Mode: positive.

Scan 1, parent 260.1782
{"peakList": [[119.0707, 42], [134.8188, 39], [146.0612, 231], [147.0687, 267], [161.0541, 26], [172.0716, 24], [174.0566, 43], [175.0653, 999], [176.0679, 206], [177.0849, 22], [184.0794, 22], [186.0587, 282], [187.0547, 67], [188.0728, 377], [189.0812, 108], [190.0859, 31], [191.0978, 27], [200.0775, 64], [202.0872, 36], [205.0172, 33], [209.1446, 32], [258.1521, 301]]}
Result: Probably not a sample metabolite as such: calcium adduct ion, CaC11H28N2O2+. Estimated probability 0.64. Eluted at 265 s.

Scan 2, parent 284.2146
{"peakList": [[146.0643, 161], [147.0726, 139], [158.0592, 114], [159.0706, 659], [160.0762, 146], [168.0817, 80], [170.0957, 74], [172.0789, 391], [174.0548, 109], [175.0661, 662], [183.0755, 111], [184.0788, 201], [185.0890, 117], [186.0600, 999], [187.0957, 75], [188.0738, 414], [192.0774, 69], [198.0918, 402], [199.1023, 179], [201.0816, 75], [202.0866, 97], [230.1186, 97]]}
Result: Probably not a sample metabolite as such: calcium adduct ion, CaC14H32N2O+. This scan alone may not settle the call. Estimated probability 0.63. Eluted at 273 s.

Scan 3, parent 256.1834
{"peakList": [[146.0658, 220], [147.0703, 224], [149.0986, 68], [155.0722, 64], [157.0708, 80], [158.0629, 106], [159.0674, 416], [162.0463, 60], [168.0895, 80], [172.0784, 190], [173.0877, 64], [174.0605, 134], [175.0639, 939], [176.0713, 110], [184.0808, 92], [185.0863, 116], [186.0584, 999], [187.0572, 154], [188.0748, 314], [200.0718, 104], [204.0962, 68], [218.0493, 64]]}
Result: Probably not a sample metabolite as such: calcium adduct ion, CaC12H28N2O+. Estimated probability 0.80. Eluted at 251 s.

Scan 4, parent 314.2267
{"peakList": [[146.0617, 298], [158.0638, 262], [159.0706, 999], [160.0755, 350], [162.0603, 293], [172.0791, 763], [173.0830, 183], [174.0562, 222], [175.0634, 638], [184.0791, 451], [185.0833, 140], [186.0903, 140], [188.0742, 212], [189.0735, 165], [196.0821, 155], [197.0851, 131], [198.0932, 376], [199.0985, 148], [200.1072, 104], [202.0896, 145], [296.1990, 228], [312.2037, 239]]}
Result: Probably not a sample metabolite as such: calcium adduct ion, CaC17H33NNa+. Estimated probability 0.66. Eluted at 277 s.

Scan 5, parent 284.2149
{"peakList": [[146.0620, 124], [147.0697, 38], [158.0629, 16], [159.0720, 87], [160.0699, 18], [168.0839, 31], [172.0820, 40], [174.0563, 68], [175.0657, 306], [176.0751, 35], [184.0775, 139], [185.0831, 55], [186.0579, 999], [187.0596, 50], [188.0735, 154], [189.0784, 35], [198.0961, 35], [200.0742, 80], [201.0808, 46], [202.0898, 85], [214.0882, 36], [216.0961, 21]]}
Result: Probably not a sample metabolite as such: calcium adduct ion, CaC14H32N2O+. Estimated probability 0.84. Eluted at 286 s.

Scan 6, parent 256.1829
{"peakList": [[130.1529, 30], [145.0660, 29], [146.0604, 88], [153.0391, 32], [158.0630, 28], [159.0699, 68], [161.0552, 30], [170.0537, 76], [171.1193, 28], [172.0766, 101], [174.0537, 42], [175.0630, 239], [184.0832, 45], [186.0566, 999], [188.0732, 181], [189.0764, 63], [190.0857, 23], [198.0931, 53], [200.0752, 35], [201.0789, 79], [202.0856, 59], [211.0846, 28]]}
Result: Probably not a sample metabolite as such: calcium adduct ion, CaC12H28N2O+. Estimated probability 0.80. Eluted at 248 s.

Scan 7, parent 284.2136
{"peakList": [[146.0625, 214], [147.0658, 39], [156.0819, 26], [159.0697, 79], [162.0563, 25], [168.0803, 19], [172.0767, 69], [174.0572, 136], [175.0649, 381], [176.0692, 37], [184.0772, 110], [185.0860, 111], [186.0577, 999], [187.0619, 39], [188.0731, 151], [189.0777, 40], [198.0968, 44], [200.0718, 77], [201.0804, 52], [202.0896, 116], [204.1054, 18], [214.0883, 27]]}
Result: Probably not a sample metabolite as such: calcium adduct ion, CaC14H32N2O+. Estimated probability 0.84. Eluted at 281 s.

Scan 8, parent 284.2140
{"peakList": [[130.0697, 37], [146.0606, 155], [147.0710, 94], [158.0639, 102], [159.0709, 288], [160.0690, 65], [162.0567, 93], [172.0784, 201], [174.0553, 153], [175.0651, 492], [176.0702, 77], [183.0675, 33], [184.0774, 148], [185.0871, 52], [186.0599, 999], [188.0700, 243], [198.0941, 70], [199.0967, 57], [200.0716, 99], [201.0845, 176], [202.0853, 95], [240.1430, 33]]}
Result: Probably not a sample metabolite as such: calcium adduct ion, CaC14H32N2O+. Estimated probability 0.84. Eluted at 276 s.

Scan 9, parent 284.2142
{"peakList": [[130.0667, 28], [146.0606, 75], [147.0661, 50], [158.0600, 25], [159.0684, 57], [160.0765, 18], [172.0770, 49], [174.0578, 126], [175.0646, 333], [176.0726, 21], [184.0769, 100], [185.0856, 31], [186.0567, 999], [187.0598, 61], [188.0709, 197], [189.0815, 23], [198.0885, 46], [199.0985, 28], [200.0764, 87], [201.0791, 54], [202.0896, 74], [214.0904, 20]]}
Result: Probably not a sample metabolite as such: calcium adduct ion, CaC14H32N2O+. Estimated probability 0.84. Eluted at 284 s.

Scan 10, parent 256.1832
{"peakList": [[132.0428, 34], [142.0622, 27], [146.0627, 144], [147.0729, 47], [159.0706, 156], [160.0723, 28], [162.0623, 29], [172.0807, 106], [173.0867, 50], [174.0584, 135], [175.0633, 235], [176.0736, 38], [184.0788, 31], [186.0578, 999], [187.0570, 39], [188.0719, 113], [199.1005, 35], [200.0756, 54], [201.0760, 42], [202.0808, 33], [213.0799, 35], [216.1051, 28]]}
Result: Probably not a sample metabolite as such: calcium adduct ion, CaC12H28N2O+. Estimated probability 0.80. Eluted at 257 s.

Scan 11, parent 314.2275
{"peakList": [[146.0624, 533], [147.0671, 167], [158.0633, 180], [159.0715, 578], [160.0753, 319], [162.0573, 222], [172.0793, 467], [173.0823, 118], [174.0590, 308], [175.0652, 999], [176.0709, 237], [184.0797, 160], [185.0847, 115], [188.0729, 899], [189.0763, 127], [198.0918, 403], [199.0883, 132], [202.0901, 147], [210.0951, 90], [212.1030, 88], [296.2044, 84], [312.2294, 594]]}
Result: Probably not a sample metabolite as such: magnesium adduct ion, MgC16H31N2ONa+. Estimated probability 0.61. Eluted at 300 s.

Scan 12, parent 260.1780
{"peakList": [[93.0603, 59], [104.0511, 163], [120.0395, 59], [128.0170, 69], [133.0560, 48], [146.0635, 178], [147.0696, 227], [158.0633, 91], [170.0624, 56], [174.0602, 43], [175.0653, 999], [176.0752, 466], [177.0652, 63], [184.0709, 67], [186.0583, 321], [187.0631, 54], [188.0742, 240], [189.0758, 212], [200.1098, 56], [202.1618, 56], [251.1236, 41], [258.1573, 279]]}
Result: Probably not a sample metabolite as such: calcium adduct ion, CaC11H28N2O2+. Estimated probability 0.64. Eluted at 271 s.

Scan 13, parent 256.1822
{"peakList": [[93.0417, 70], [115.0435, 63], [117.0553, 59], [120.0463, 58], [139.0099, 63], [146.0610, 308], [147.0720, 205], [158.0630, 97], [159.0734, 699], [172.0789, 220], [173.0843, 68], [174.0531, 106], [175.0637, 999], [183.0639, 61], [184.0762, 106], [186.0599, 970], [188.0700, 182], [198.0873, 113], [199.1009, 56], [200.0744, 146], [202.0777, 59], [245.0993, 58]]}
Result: Probably not a sample metabolite as such: calcium adduct ion, CaC12H28N2O+. This scan alone may not settle the call. Estimated probability 0.71. Eluted at 243 s.

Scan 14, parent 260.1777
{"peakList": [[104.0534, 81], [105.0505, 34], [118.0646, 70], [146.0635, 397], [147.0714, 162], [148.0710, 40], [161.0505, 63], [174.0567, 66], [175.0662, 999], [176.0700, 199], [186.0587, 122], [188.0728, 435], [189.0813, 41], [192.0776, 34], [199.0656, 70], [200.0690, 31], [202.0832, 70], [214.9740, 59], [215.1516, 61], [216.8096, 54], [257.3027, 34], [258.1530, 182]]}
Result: Probably not a sample metabolite as such: calcium adduct ion, CaC11H28N2O2+. Estimated probability 0.64. Eluted at 275 s.

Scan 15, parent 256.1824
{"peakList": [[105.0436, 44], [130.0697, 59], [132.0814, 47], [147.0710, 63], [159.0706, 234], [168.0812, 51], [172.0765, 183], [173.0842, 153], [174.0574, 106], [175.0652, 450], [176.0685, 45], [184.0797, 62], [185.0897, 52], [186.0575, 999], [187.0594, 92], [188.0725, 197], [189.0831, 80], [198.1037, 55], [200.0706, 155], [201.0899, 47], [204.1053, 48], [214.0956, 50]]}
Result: Probably not a sample metabolite as such: calcium adduct ion, CaC12H28N2O+. This scan alone may not settle the call. Estimated probability 0.78. Eluted at 247 s.

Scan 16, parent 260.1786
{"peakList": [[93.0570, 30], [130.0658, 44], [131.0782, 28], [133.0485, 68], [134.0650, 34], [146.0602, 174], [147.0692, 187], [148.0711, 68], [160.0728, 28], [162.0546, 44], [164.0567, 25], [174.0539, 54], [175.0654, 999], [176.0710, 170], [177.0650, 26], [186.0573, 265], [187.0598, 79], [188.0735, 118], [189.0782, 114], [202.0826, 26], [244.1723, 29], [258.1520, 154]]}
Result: Probably not a sample metabolite as such: calcium adduct ion, CaC11H28N2O2+. Estimated probability 0.64. Eluted at 267 s.

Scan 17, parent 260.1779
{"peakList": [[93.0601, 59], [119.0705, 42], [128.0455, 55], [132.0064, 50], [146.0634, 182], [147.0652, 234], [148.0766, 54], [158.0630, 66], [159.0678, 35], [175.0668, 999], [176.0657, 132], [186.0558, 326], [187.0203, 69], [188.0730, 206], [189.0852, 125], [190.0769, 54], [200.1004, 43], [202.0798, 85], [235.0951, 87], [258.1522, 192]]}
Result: Probably not a sample metabolite as such: calcium adduct ion, CaC11H28N2O2+. Estimated probability 0.64. Eluted at 281 s.

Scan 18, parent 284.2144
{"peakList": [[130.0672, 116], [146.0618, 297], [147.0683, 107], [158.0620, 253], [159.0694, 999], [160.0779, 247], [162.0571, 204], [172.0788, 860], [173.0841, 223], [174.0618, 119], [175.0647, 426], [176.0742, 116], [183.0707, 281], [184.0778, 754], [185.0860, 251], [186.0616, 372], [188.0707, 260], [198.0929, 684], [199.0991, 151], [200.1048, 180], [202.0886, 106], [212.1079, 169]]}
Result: Probably not a sample metabolite as such: calcium adduct ion, CaC14H32N2O+. Estimated probability 0.91. Eluted at 271 s.

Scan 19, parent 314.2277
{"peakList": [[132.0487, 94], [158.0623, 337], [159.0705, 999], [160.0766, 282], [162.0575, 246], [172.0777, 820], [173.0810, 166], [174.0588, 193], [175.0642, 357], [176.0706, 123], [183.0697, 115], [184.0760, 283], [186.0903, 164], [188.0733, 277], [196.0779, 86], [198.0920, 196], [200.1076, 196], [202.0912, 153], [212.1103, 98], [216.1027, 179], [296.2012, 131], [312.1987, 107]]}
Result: Probably not a sample metabolite as such: calcium adduct ion, CaC17H33NNa+. Estimated probability 0.66. Eluted at 281 s.

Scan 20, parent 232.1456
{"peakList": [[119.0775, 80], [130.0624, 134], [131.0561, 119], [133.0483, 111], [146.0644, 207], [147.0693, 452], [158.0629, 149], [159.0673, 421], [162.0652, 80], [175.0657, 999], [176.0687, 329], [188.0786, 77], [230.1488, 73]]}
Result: Probably not a sample metabolite as such: calcium adduct ion, CaC9H24N2O2+. Estimated probability 0.68. Eluted at 210 s.

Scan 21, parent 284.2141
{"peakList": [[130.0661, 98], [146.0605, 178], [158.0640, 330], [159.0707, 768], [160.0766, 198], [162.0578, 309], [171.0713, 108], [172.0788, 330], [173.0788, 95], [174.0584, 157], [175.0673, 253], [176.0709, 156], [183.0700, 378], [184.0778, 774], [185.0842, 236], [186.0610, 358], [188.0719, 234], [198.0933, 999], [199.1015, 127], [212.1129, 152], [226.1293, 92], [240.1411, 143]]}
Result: Probably not a sample metabolite as such: calcium adduct ion, CaC14H32N2O+. Estimated probability 0.91. Eluted at 263 s.

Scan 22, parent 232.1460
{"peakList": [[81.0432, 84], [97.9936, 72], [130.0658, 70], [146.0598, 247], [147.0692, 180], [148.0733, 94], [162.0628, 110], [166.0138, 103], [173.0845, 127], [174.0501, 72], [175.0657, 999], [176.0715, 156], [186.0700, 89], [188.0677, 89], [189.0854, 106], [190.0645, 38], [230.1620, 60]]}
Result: Probably not a sample metabolite as such: calcium adduct ion, CaC9H24N2O2+. Estimated probability 0.68. Eluted at 212 s.

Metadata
Source: Pseudomonas aeruginosa
Mass spectrometer: microTOF LC
Study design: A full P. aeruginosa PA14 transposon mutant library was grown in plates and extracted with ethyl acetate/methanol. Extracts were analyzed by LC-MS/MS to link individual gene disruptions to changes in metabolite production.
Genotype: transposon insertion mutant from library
Strain: PA14
Extract: ethyl acetate/methanol
Project: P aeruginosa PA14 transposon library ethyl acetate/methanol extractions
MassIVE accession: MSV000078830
